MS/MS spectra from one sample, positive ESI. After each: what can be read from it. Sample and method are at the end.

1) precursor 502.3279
54.904;7
58.066;53 (C3H8N+)
60.082;8 (C3H10N+)
88.113;100 (C5H14N+)
89.060;11
102.128;27 (C6H16N+)
116.107;61 (C6H14NO+)
116.143;47 (C7H18N+)
350.838;8
What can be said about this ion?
Best ion formula, uncertain: C26H49NO6P+. This ion alone may not settle the call. The spectrum may be mixed. RT = 48 s CE 40.

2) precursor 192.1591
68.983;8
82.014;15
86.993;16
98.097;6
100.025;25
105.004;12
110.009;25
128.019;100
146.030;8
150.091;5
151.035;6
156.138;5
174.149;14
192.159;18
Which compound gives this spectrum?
The ion is C9H22NO3+. Much of the strong signal is not assigned to this ion. The spectrum may be mixed. RT = 36 s CE 40.

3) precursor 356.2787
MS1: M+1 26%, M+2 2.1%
60.082;14 (C3H10N+)
73.029;7 (C3H5O2+)
85.029;100 (C4H5O2+)
86.097;14 (C5H12N+)
88.113;25 (C5H14N+)
123.923;5
327.844;6
356.279;67 (C20H38NO4+ precursor)
Which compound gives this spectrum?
Probably CAR 13:1, C20H38NO4, as [M]+. RT = 48 s CE 40.

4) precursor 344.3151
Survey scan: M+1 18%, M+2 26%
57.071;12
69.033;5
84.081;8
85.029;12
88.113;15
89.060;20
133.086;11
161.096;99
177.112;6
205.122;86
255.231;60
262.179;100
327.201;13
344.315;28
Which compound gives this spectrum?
Best ion formula, uncertain: C20H42NO3+. RT = 62 s CE 40.

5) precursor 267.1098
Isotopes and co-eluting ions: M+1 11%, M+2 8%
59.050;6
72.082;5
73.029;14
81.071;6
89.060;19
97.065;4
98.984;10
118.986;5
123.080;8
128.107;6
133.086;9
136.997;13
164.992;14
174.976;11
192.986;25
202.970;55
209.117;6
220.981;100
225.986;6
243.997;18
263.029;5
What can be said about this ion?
Best ion formula, uncertain: C11H20KN2O3+. This ion alone may not settle the call. Much of the strong signal is not assigned to this ion. RT = 36 s CE 40.

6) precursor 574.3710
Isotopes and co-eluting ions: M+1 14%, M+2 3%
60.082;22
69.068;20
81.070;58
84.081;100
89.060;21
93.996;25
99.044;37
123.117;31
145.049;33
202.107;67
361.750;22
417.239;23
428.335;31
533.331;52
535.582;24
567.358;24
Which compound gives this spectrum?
Low-mass fragments fit 123.117 C9H15+, 89.060 C4H9O2+, 84.081 C5H10N+, 81.070 C6H9+, 60.082 C3H10N+. Commonly read as 89.060 (polyethylene glycol unit), 84.081 (lysine or pipecolate immonium), though other structures fit. Tentative formulas, best first: C31H53NNaO7+ (69% of fragment height). RT = 56 s CE 40.

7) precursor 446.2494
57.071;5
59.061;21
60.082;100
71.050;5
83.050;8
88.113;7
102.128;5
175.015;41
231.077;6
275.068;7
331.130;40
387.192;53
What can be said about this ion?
Low-mass fragments fit 88.113 C5H14N+, 83.050 C5H7O+, 71.050 C4H7O+, 60.082 C3H10N+, 59.061 C2H7N2+. The spectrum may be mixed. RT = 48 s CE 40.

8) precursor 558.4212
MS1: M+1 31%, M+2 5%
57.034;11 (C3H5O+)
59.050;100 (C3H7O+)
81.070;11 (C6H9+)
84.081;14
88.113;17
89.060;13 (C4H9O2+)
99.044;7 (C5H7O2+)
102.128;9
117.091;21 (C6H13O2+)
123.117;10 (C9H15+)
138.177;8
172.133;84 (C9H18NO2+)
175.133;7 (C9H19O3+)
202.107;21 (C9H16NO4+)
217.948;7
227.743;7
252.188;7
312.713;9
What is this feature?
Best ion formula, uncertain: C27H60NO10+. RT = 43 s CE 40.

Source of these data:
Organism or sample type: Mus musculus
Mass spectrometer: Thermo Q Exactive Plus Orbitrap
Sample metadata: method: positive ion mode, reversed phase C18; treatment: sham surgery (control); genotype: Fgf21 floxed control (wild type); time: 3 days post-surgery; material: heart; chromatography: Reversed phase; ACQUITY UPLC CSH C18 (100 x 2.1mm,1.7um)
Project: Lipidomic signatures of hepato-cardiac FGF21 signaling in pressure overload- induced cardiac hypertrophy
